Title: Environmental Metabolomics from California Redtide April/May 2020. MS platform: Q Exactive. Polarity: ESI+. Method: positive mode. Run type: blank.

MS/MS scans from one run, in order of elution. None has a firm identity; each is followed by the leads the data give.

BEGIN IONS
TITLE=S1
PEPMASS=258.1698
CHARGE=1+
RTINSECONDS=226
107.086 59 C8H11+ (C5H13NO4 lost)
109.065 32 C7H9O+ (C6H15NO3 lost)
123.081 24
153.091 100 C9H13O2+ (C4H11NO2 lost)
177.091 31 C11H13O2+ (C2H11NO2 lost)
181.086 29 C10H13O3+ (C3H11NO lost)
195.101 44
205.086 22
213.111 39
223.096 35
240.195 29
241.106 57
241.142 23
258.170 20 precursor
END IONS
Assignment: Likely formula C13H20O4 ([M+NH4]+, ion C13H24NO4+).

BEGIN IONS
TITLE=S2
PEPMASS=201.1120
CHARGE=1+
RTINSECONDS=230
95.086 80 C7H11+ (C3H6O4 lost)
97.065 100 C6H9O+ (C4H8O3 lost)
109.101 30 C8H13+ (C2H4O4 lost)
123.081 7
137.096 13
147.080 7 C10H11O+ (3 H2O lost)
155.107 76 C9H15O2+ (CH2O2 lost)
165.091 8 C10H13O2+ (2 H2O lost)
183.102 5 C10H15O3+ (H2O lost)
END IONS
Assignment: Likely formula C10H16O4 ([M+H]+, ion C10H17O4+).

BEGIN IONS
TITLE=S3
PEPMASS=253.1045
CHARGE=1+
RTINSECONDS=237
123.042 5 C5H8NaO2+ (C6H10O3 lost)
123.081 5
135.081 4 C9H11O+ (C2H7NaO4 lost)
137.060 4 C8H9O2+ (C3H9NaO3 lost)
163.073 5 C8H12NaO2+ (C3H6O3 lost)
175.112 5
177.091 5 C11H13O2+ (H5NaO3 lost)
179.068 9 C8H12NaO3+ (C3H6O2 lost)
193.084 26 C9H14NaO3+ (C2H4O2 lost)
195.064 4 C8H12NaO4+ (C3H6O lost)
195.099 64 C9H16NaO3+ (C2H2O2 lost)
225.043 5
235.095 4 C11H16NaO4+ (H2O lost)
253.105 100 precursor
END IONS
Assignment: Tentative composition C11H18NaO5+.

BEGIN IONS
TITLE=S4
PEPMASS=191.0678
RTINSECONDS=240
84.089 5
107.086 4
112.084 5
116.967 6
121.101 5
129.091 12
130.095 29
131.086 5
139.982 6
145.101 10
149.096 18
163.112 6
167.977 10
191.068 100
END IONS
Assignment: Low-mass fragments fit 107.086 C8H11+. No formula scored well. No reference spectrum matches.

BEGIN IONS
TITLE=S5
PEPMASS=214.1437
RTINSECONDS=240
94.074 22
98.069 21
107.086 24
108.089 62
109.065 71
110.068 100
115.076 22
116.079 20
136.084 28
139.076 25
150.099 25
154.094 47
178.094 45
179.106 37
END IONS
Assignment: Likely formula C11H16O3 ([M+NH4]+, ion C11H20NO3+). Some main peaks are unassigned, so the spectrum may be mixed.

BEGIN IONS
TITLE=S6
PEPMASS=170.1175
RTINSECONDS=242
79.055 14 C6H7+ (C3H9NO2 lost)
81.070 19 C6H9+ (C3H7NO2 lost)
82.074 31
83.086 13 C6H11+ (C3H5NO2 lost)
97.102 22 C7H13+ (C2H3NO2 lost)
107.086 22 C8H11+ (CH5NO2 lost)
109.065 30 C7H9O+ (C2H7NO lost)
110.068 100
112.048 10
124.084 30
124.112 11 C8H14N+ (CH2O2 lost)
125.096 21 C8H13O+ (CH3NO lost)
135.080 10 C9H11O+ (H2O + NH3 lost)
170.117 16 precursor
END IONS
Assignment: Composition C9H16NO2+; not identified further.

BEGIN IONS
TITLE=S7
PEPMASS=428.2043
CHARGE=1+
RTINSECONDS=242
86.097 17 C5H12N+
104.107 85 C5H14NO+
125.000 6 C2H6O4P+
184.073 100 C5H15NO4P+
410.194 9 C17H33NO8P+ (H2O lost)
428.204 26 precursor
END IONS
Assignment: Probably LPC 9:1;O2, C17H34NO9P, as [M+H]+.

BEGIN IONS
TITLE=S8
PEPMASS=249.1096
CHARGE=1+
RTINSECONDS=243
185.048 5
191.068 86 C9H12NaO3+ (C3H6O lost)
203.059 15
221.070 4
249.110 100 precursor
END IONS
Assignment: Likely formula C12H18O4 ([M+Na]+, ion C12H18NaO4+).

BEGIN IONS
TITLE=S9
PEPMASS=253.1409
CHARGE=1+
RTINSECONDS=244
107.086 2 C8H11+ (C4H11NaO4 lost)
111.081 2 C7H11O+ (C5H11NaO3 lost)
123.042 2 C5H8NaO2+ (C7H14O2 lost)
123.081 2
135.081 2 C9H11O+ (C3H11NaO3 lost)
153.091 2 C9H13O2+ (C3H9NaO2 lost)
175.112 2 C12H15O+ (H7NaO3 lost)
179.068 2 C8H12NaO3+ (C4H10O lost)
193.084 3 C9H14NaO3+ (C3H8O lost)
193.122 2 C12H17O2+ (H5NaO2 lost)
195.063 3 C8H12NaO4+ (C4H10 lost)
195.099 14 C9H16NaO3+ (C3H6O lost)
225.043 2
253.141 100 precursor
END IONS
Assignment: Likely formula C12H22O4 ([M+Na]+, ion C12H22NaO4+).

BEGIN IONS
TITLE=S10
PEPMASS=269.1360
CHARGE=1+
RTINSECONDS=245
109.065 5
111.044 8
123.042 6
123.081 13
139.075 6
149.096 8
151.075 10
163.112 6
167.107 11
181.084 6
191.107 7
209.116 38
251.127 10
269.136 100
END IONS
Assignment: Mass differences fit H2O to 251.127, C2H4O2 to 209.116. No formula scored well. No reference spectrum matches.

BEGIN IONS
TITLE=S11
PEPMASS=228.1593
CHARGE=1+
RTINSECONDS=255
109.065 14 C7H9O+ (C5H13NO2 lost)
111.044 22 C6H7O2+ (C6H15NO lost)
112.048 19
121.101 30
122.105 31
123.081 72
124.084 47
140.115 30
147.080 16 C10H11O+ (C2H11NO2 lost)
150.100 17
165.091 100 C10H13O2+ (C2H9NO lost)
168.110 48
183.101 26
210.121 17
END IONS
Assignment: Tentative composition C12H22NO3+.

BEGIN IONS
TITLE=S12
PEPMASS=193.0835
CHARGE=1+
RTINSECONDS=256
93.070 6 C7H9+ (C2H5NaO3 lost)
105.070 5 C8H9+ (CH5NaO3 lost)
107.086 10 C8H11+ (CH3NaO3 lost)
109.101 9 C8H13+ (CHNaO3 lost)
119.086 8 C9H11+ (H3NaO3 lost)
123.081 5
133.101 11
135.080 11 C9H11O+ (H3NaO2 lost)
147.080 5
147.117 9
151.075 9 C9H11O2+ (H3NaO lost)
151.112 17
175.112 13
193.084 100 precursor
END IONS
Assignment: Tentative composition C9H14NaO3+.

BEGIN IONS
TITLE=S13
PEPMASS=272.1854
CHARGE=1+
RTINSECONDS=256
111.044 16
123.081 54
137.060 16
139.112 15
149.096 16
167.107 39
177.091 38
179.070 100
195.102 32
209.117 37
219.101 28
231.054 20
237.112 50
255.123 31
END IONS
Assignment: Low-mass fragments fit 139.112 C9H15O+, 111.044 C6H7O2+. No formula scored well. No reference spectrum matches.

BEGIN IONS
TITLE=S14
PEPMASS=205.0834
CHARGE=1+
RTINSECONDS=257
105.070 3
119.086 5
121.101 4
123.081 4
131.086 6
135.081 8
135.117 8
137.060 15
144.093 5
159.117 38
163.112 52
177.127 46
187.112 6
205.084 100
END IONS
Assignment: Tentative composition C10H14NaO3+. This ion alone may not settle the call.

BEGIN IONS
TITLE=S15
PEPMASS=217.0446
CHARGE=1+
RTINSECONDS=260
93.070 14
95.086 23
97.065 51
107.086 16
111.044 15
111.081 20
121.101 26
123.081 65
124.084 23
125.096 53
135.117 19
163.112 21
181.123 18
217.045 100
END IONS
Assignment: Tentative formulas, best first: C9H14O2PS+ (65% of fragment height). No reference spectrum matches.

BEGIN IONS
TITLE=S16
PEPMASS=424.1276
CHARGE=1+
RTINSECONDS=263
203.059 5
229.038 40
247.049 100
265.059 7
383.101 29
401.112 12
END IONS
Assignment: Reads as metal adduct ion.

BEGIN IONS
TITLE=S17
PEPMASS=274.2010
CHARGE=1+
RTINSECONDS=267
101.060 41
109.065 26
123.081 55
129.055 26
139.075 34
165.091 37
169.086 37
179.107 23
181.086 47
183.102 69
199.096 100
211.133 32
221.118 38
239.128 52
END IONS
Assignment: Likely formula C14H24O4 ([M+NH4]+, ion C14H28NO4+).

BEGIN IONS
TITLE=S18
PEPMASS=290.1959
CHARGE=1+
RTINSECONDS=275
97.065 43 C6H9O+ (C8H19NO4 lost)
101.060 72 C5H9O2+ (C9H19NO3 lost)
109.065 25 C7H9O+ (C7H19NO4 lost)
111.081 27 C7H11O+ (C7H17NO4 lost)
123.081 65
137.096 33
147.065 27 C6H11O4+ (C8H17NO lost)
153.091 46 C9H13O2+ (C5H15NO3 lost)
177.091 30 C11H13O2+ (C3H15NO3 lost)
179.107 38 C11H15O2+ (C3H13NO3 lost)
195.101 39 C11H15O3+ (C3H13NO2 lost)
197.081 45
237.112 54
255.123 100
END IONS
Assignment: Likely formula C14H24O5 ([M+NH4]+, ion C14H28NO5+).

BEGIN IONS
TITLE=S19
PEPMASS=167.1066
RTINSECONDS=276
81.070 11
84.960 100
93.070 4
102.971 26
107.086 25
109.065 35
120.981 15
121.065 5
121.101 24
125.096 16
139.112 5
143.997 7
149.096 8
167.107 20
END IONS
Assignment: Likely formula C10H14O2 ([M+H]+, ion C10H15O2+). Some main peaks are unassigned, so the spectrum may be mixed.

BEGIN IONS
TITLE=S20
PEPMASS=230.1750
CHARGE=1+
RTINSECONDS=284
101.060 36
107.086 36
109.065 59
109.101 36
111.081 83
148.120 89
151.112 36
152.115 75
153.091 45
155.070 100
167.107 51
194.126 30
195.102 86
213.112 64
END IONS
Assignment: Tentative composition C12H24NO3+. Some main peaks are unassigned, so the spectrum may be mixed.

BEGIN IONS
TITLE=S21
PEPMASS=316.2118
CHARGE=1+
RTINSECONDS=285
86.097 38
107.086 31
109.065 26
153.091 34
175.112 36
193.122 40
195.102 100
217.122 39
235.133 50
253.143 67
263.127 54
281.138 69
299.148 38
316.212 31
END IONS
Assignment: Low-mass fragments fit 109.065 C7H9O+, 107.086 C8H11+, 86.097 C5H12N+. Commonly read as 86.097 (leucine or isoleucine immonium), though other structures fit. No formula scored well. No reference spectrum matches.

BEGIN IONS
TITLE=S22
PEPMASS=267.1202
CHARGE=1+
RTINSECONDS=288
97.065 4 C6H9O+ (C6H11NaO4 lost)
109.065 2 C7H9O+ (C5H11NaO4 lost)
123.081 4
139.075 2 C8H11O2+ (C4H9NaO3 lost)
161.096 3 C11H13O+ (CH7NaO4 lost)
165.091 2 C10H13O2+ (C2H7NaO3 lost)
169.047 20 C6H10NaO4+ (C6H10O lost)
179.107 2 C11H15O2+ (CH5NaO3 lost)
189.091 2 C12H13O2+ (H7NaO3 lost)
207.101 3 C10H16NaO3+ (C2H4O2 lost)
209.079 2 C9H14NaO4+ (C3H6O lost)
249.111 4 C12H18NaO4+ (H2O lost)
249.148 2
267.121 100 precursor
END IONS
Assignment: Likely formula C12H20O5 ([M+Na]+, ion C12H20NaO5+).

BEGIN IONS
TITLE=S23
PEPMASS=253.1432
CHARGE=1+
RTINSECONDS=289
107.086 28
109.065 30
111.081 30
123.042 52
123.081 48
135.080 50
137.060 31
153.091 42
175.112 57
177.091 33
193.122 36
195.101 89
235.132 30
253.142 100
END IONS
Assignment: Mass differences fit C2H4O2 to 193.122, C6H10O4 to 107.086. Low-mass fragments fit 135.080 C9H11O+, 111.081 C7H11O+, 109.065 C7H9O+, 107.086 C8H11+. No formula scored well. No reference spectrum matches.

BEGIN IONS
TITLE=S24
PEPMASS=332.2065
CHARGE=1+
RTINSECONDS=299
101.060 18 C5H9O2+
109.065 46 C7H9O+
111.081 12 C7H11O+
113.060 17 C6H9O2+
123.081 26
153.091 14 C9H13O2+ (C7H17NO4 lost)
167.107 14 C10H15O2+ (C6H15NO4 lost)
169.086 100 C9H13O3+ (C7H17NO3 lost)
171.102 11 C9H15O3+ (C7H15NO3 lost)
191.106 11
209.117 11
269.139 16 C14H21O5+ (C2H9NO lost)
291.120 14
297.134 13
END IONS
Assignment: Tentative composition C16H30NO6+.

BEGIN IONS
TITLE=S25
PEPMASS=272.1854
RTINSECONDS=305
97.065 23 C6H9O+ (C8H17NO3 lost)
101.060 25 C5H9O2+ (C9H17NO2 lost)
111.081 20 C7H11O+ (C7H15NO3 lost)
123.081 100
137.060 18 C8H9O2+ (C6H17NO2 lost)
153.091 19 C9H13O2+ (C5H13NO2 lost)
177.091 18 C11H13O2+ (C3H13NO2 lost)
179.070 29
195.102 21 C11H15O3+ (C3H11NO lost)
197.081 17
219.102 22
237.112 35
255.122 20
272.189 37 precursor
END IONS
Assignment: Likely formula C14H22O4 ([M+NH4]+, ion C14H26NO4+). A better scan would help confirm this.

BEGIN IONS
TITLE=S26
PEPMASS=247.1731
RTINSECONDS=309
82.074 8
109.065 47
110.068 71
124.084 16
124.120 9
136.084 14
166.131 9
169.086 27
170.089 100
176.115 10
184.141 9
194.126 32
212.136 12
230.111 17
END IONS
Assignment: Tentative composition C12H24NO4+. The selected precursor is its M+1 isotope peak.

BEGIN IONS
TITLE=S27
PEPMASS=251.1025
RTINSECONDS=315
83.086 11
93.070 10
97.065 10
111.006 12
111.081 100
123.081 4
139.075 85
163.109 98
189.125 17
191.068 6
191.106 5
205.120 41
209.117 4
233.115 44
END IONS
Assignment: Tentative composition C12H15N2O4+.

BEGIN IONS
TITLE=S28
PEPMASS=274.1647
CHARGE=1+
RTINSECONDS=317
113.060 20 C6H9O2+ (C7H15NO3 lost)
137.096 25
165.091 18 C10H13O2+ (C3H11NO3 lost)
179.107 22 C11H15O2+ (C2H9NO3 lost)
181.086 19 C10H13O3+ (C3H11NO2 lost)
193.086 35 C11H13O3+ (C2H11NO2 lost)
193.122 21 C12H17O2+ (CH7NO3 lost)
199.113 41
221.081 100
221.115 22
233.076 23
239.091 36
239.128 55 C13H19O4+ (H2O + NH3 lost)
251.087 22
END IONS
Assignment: Likely formula C13H20O5 ([M+NH4]+, ion C13H24NO5+).

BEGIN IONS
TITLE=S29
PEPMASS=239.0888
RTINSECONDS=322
85.029 20 C4H5O2+ (C6H11NaO3 lost)
97.065 56 C6H9O+ (C4H7NaO4 lost)
109.101 22 C8H13+ (C2H3NaO5 lost)
123.044 49 C7H7O2+ (C3H9NaO3 lost)
123.081 82
137.096 18
139.075 14 C8H11O2+ (C2H5NaO3 lost)
161.096 12
163.075 22 C10H11O2+ (H5NaO3 lost)
165.089 70 C8H14NaO2+ (C2H2O3 lost)
179.107 25
181.086 46 C10H13O3+ (H3NaO2 lost)
221.117 15
239.088 100 precursor
END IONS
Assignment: Likely formula C10H16O5 ([M+Na]+, ion C10H16NaO5+).
